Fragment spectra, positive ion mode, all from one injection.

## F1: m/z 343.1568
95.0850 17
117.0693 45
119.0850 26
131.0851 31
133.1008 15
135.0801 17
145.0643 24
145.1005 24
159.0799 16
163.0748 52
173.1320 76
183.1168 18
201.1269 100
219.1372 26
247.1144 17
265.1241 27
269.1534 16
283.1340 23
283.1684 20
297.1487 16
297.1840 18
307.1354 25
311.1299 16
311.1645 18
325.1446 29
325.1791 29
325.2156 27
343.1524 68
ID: Precursor loses H2O to 325.1446, CH4O to 311.1299. Tentative formulas, best first: C20H24ClN2O+ (score 0.72, explains 61%); C17H27O5S+ (score 0.21, explains 71%). The first would be C20H23ClN2O as [M+H]+. If C20H24ClN2O+: assigned ions: 325.1446 C20H22ClN2+, 311.1299 C19H20ClN2+, 201.1269 C14H17O+, 183.1168 C14H15+, 173.1320 C13H17+, 159.0799 C11H11O+, 145.1005 C11H13+, 145.0643 C10H9O+, 135.0801 C9H11O+, 133.1008 C10H13+, 131.0851 C10H11+, 119.0850 C9H11+, 117.0693 C9H9+, 95.0850 C7H11+. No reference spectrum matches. RT 8.3 min.

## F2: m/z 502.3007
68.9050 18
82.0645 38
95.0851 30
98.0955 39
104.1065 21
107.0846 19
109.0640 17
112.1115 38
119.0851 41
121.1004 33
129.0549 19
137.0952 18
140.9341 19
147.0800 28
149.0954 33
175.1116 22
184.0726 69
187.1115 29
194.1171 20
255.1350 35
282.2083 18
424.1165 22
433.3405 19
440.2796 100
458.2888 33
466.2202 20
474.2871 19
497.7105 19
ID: Fragments with one fitting formula: 149.0954 C10H13O+, 137.0952 C9H13O+, 121.1004 C9H13+, 119.0851 C9H11+, 112.1115 C7H14N+, 109.0640 C7H9O+, 107.0846 C8H11+, 104.1065 C5H14NO+, 98.0955 C6H12N+, 95.0851 C7H11+, 82.0645 C5H8N+. Commonly read as 104.1065 (choline), though other structures fit. Formula: undetermined. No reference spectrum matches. RT 8.4 min.

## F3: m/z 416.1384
81.0692 22 C6H9+
109.0641 100 C7H9O+
126.0215 11 C7H7Cl+•
126.0907 67 C7H12NO+
133.1007 13 C10H13+
155.0259 7 C8H8ClO+
159.0800 14 C11H11O+
161.0956 23 C11H13O+
166.0858 17 C9H12NO2+
169.0783 5
182.0569 28 C6H13ClNO3+
184.0959 8 C9H14NO3+
187.0745 8 C12H11O2+
195.0565 33 C11H12ClO+
197.0727 12 C11H14ClO+
223.0511 25 C12H12ClO2+
223.1484 7
233.0498 7
241.1579 9 C17H21O+
251.1420 9 C18H19O+
259.0273 10 C12H13Cl2O2+
269.1530 19 C18H21O2+
287.1180 10 C18H20ClO+
305.1290 27 C18H22ClO2+
341.1052 14 C18H23Cl2O2+ (C2H5NO2 lost)
344.1860 8
380.1571 8
398.2399 5
ID: Ion formula probably C20H28Cl2NO4+. RT 8.5 min.

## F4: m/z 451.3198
86.0957 2
95.0848 2
107.0848 2
109.0640 2
109.1011 1
118.0856 2
121.1006 2
133.1009 1
135.0804 1
145.1002 2
149.0592 2
149.0961 1
163.0758 1
175.1122 1
177.0915 1
241.1230 1
268.2098 2
268.2266 2
268.2372 2
268.2625 100 C17H34NO+
314.1144 2
338.9672 4
370.1766 2
391.2244 2
395.0300 11
433.2372 1
433.2818 2
451.3242 3
ID: Ion formula probably C22H47N2O5S+. RT 8.6 min.

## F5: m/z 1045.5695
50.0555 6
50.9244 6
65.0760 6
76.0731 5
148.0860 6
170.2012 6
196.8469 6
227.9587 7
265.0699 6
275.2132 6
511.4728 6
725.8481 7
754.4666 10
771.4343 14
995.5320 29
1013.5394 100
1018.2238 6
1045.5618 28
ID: Precursor loses CH4O to 1013.5394. Fragments with one fitting formula: 148.0860 C8H10N3+. Formula: undetermined. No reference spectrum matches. RT 9.6 min.

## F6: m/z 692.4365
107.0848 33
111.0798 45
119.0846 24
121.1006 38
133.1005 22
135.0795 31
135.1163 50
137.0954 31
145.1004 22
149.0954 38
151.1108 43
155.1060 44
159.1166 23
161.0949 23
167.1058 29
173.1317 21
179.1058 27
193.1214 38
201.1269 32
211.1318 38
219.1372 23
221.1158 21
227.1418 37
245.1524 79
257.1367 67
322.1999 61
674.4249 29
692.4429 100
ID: Precursor loses H2O to 674.4249. Tentative formulas, best first: C38H62NO10+ (score 0.88, explains 100%). If C38H62NO10+: fragment formulas: 674.4249 C38H60NO9+, 322.1999 C18H28NO4+, 257.1367 C13H21O5+, 245.1524 C16H21O2+, 227.1418 C16H19O+, 221.1158 C13H17O3+, 219.1372 C14H19O2+, 211.1318 C12H19O3+, 201.1269 C14H17O+, 193.1214 C12H17O2+, 179.1058 C11H15O2+, 173.1317 C13H17+, 167.1058 C10H15O2+, 161.0949 C11H13O+, 159.1166 C12H15+, 155.1060 C9H15O2+, 151.1108 C10H15O+, 149.0954 C10H13O+, 145.1004 C11H13+, 137.0954 C9H13O+, 135.1163 C10H15+, 135.0795 C9H11O+, 133.1005 C10H13+, 121.1006 C9H13+, 119.0846 C9H11+, 111.0798 C7H11O+, 107.0848 C8H11+. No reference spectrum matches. RT 9.7 min.

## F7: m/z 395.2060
55.0175 19 C3H3O+
79.0537 5 C6H7+
81.0694 40 C6H9+
83.0852 11 C6H11+
95.0849 5 C7H11+
99.0800 12 C6H11O+
107.0850 6 C8H11+
109.1007 11 C8H13+
119.0849 6 C9H11+
126.0214 9
133.1007 8 C10H13+
135.0799 5 C9H11O+
145.1005 5 C11H13+
147.1165 5 C11H15+
153.0908 9 C9H13O2+
155.1058 8 C9H15O2+
157.1006 5 C12H13+
159.1162 5 C12H15+
161.0961 4 C11H13O+
171.1153 5 C13H15+
173.1322 6 C13H17+
225.1115 100 C12H17O4+
239.1781 4 C18H23+
267.1749 5
377.2122 6
377.2490 5
377.2858 9
383.9975 6
ID: Ion formula probably C21H31O7+. RT 9.8 min.

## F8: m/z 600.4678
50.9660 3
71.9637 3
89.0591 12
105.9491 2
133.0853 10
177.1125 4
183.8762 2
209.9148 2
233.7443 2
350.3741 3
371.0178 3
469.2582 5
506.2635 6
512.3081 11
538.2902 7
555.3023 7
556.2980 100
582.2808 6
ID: Ion formula C30H66NO10+; adduct and structure open. A better scan would help confirm this. Some main peaks are unassigned, so the spectrum may be mixed. RT 10.2 min.

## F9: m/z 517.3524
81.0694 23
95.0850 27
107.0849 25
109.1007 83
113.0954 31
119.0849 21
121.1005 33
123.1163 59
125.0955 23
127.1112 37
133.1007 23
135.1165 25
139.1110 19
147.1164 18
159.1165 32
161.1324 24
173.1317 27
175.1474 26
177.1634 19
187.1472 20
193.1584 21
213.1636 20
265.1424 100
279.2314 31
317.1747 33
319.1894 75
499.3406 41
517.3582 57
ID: Precursor loses H2O to 499.3406. Fragments with one fitting formula: 173.1317 C13H17+, 159.1165 C12H15+, 147.1164 C11H15+, 139.1110 C9H15O+, 135.1165 C10H15+, 133.1007 C10H13+, 127.1112 C8H15O+, 125.0955 C8H13O+, 123.1163 C9H15+, 121.1005 C9H13+, 119.0849 C9H11+, 113.0954 C7H13O+, 109.1007 C8H13+, 107.0849 C8H11+, 95.0850 C7H11+, 81.0694 C6H9+. Formula: undetermined. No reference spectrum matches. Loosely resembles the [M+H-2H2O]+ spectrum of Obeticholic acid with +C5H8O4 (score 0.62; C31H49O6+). RT 10.7 min.

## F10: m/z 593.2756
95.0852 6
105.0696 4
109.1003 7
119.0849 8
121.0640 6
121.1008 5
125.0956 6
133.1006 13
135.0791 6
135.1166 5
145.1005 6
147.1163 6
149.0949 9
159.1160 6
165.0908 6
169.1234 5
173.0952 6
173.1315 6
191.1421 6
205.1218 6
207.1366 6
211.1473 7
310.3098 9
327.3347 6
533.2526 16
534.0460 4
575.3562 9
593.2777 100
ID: Precursor loses C2H4O2 to 533.2526. Fragments with one fitting formula: 173.1315 C13H17+, 159.1160 C12H15+, 149.0949 C10H13O+, 147.1163 C11H15+, 145.1005 C11H13+, 135.1166 C10H15+, 133.1006 C10H13+, 125.0956 C8H13O+, 121.1008 C9H13+, 121.0640 C8H9O+, 119.0849 C9H11+, 109.1003 C8H13+, 105.0696 C8H9+, 95.0852 C7H11+. Formula: undetermined. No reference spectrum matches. RT 10.8 min.

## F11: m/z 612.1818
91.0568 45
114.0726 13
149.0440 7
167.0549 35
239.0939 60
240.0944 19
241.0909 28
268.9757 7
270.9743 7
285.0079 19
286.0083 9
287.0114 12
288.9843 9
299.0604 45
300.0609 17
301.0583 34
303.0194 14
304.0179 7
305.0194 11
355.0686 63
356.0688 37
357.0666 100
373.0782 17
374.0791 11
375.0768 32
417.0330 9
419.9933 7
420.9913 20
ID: Fragments with one fitting formula: 149.0440 C5H9O5+. Formula: undetermined. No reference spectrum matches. RT 11.3 min.

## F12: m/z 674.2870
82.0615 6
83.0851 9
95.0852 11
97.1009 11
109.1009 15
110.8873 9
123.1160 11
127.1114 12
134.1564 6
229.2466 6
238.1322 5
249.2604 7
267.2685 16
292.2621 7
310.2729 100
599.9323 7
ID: Fragments with one fitting formula: 127.1114 C8H15O+, 123.1160 C9H15+, 109.1009 C8H13+, 97.1009 C7H13+, 95.0852 C7H11+, 83.0851 C6H11+. Tentative formulas, best first: C38H45NO8P+ (score 0.10, explains 64%). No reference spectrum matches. RT 11.4 min.

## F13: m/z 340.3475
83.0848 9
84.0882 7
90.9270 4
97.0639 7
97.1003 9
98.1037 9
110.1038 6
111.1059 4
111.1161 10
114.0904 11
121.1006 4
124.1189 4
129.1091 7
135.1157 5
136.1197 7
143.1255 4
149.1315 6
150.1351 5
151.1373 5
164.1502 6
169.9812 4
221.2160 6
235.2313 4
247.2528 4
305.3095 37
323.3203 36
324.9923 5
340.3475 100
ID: Ion formula probably C22H44NO+. The selected precursor is its M+2 isotope peak. RT 11.7 min.

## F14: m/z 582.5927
66.0076 5
72.9870 6
73.0648 6 C4H9O+
91.9313 7
99.9253 5
108.0616 5
143.0228 6
250.9501 7
281.2940 34 C18H37N2+
282.2781 100 C18H36NO+
286.9957 6
299.3051 60 C18H39N2O+
302.1327 7
400.3219 6
497.2878 11
537.5340 9 C34H69N2O2+ (C2H7N lost)
543.6179 6
562.2678 6
ID: [M+NH4]+ of C36H72N2O2; a weak lead is N-[2-(hexadecanoylamino)ethyl]octadecanamide, CCCCCCCCCCCCCCCCCC(=O)NCCNC(=O)CCCCCCCCCCCCCCC or something close to it. RT 13.0 min.
Chance of each structure for C36H72N2O2 [M+NH4]+: N-[2-(hexadecanoylamino)ethyl]octadecanamide, CCCCCCCCCCCCCCCCCC(=O)NCCNC(=O)CCCCCCCCCCCCCCC: 62%; not listed: 38%

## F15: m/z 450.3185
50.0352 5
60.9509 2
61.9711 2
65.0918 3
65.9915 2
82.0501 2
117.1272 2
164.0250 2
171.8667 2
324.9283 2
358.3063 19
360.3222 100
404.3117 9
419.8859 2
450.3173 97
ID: Tentative formulas, best first: C24H45NNaO5+ (score 0.12, explains 59%). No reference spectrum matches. RT 13.4 min.

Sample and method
Source given for the study: environmental samples
MS platform: LTQ Orbitrap Elite
Method: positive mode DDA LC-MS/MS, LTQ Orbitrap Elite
Extract: PPL solid-phase extraction
Setting: coastal pier, diel sampling
Material: seawater dissolved organic matter
Dataset: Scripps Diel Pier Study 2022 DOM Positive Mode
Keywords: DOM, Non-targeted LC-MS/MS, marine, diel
